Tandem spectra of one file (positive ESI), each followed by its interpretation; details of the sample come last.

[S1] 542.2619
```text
146.060:1000
267.174:536 (C19H23O+)
174.055:377 (C10H8NO2+)
192.066:214 (C10H10NO3+)
315.232:188 (C21H31O2+)
313.180:167 (C20H25O3+)
268.177:102
162.055:98 (C9H8NO2+)
86.096:95
147.064:95
141.019:81 (C6H5O4+)
109.028:78 (C6H5O2+)
315.194:62 (C20H27O3+)
116.071:60
223.149:57 (C17H19+)
127.039:56 (C6H7O3+)
381.288:52
91.891:51
185.133:50 (C14H17+)
314.219:49
208.061:49 (C10H10NO4+)
145.101:48 (C11H13+)
```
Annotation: Tentative composition C26H40NO11+. This scan alone may not settle the call. (p = 0.78). tR 184 s.

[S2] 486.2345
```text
247.169:1000 (C16H23O2+)
293.175:270 (C17H25O4+ loss of C6H11NO6)
248.173:161
229.159:114 (C16H21O+)
294.178:82
86.097:79
434.208:54
81.070:53 (C6H9+)
143.993:50
156.195:50
427.139:48
94.107:48
70.005:48
95.038:47
164.158:46
95.075:44
51.019:34
```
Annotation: Tentative composition C23H36NO10+. (p = 0.75). tR 192 s.

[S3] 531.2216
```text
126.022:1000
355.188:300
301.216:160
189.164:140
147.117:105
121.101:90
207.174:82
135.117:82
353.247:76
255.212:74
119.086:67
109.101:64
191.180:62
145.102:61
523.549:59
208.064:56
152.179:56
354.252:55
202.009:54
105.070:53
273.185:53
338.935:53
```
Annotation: Precursor loses C6H8O6 to 355.188. Small ions: 147.117 C11H15+, 145.102 C11H13+, 135.117 C10H15+, 121.101 C9H13+, 119.086 C9H11+, 109.101 C8H13+, 105.070 C8H9+. tR 209 s.

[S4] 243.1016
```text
243.102:1000 (C15H15O3+ (precursor))
149.060:321 (C9H9O2+ loss of C6H6O)
119.049:219 (C8H7O+ loss of C7H8O2)
121.065:215 (C8H9O+ loss of C7H6O2)
133.065:188 (C9H9O+ loss of C6H6O2)
226.180:127
91.890:102
91.054:96 (C7H7+ loss of C8H8O3)
123.044:87 (C7H7O2+ loss of C8H8O)
147.081:83 (C10H11O+ loss of C5H4O2)
183.081:83 (C13H11O+ loss of C2H4O2)
180.174:75
107.049:75 (C7H7O+ loss of C8H8O2)
143.100:66
90.896:59
55.920:52
63.088:50
```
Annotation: [M+H]+ of C15H14O3; a weak lead is Pinostilbene, COc1cc(O)cc(C=Cc2ccc(O)cc2)c1 or something close to it. Likely class: Stilbenes. (p = 0.56). tR 210 s.
Candidates for C15H14O3 [M+H]+, with the chance of each: Pinostilbene, COc1cc(O)cc(C=Cc2ccc(O)cc2)c1: 0.25; Desoxyrhapontigenin, COc1ccc(C=Cc2cc(O)cc(O)c2)cc1: 0.08; Equol, Oc1ccc(C2COc3cc(O)ccc3C2)cc1: 0.04; 5-[(E)-2-(4-hydroxyphenyl)prop-1-enyl]benzene-1,3-diol, CC(=Cc1cc(O)cc(O)c1)c1ccc(O)cc1: 0.04; other: 0.59

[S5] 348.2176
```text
267.174:1000 (C19H23O+ loss of CH7NO3)
331.190:259 (C20H27O4+ loss of NH3)
268.178:252
211.112:233
285.185:227 (C19H25O2+ loss of CH5NO2)
91.889:119
249.165:116 (C19H21+ loss of CH9NO4)
332.193:114
162.022:111
209.132:103
113.962:62
92.056:62
129.868:61
138.114:57
74.934:50
51.914:48
```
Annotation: Tentative composition C20H30NO4+. This ion alone may not settle the call. (p = 0.84). tR 212 s.

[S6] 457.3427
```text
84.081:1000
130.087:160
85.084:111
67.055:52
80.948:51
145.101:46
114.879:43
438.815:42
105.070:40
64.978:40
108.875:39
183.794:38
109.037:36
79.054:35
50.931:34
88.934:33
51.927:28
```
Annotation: Small ions: 130.087 C6H12NO2+, 84.081 C5H10N+, 67.055 C5H7+. Commonly read as 84.081 (lysine or pipecolate immonium), though other structures fit. Ranked ion formulas (unconfirmed): C28H45N2O3+ (score 0.29, explains 49%). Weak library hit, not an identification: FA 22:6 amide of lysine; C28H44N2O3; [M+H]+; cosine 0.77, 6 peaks. tR 297 s.

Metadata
Organism: Mus musculus
Mass spectrometer: Q Exactive
Sample: treatment: none (germ-free); material: feces; genotype: germ-free
Dataset: Mono-Colonized GF Reporter Mice
MassIVE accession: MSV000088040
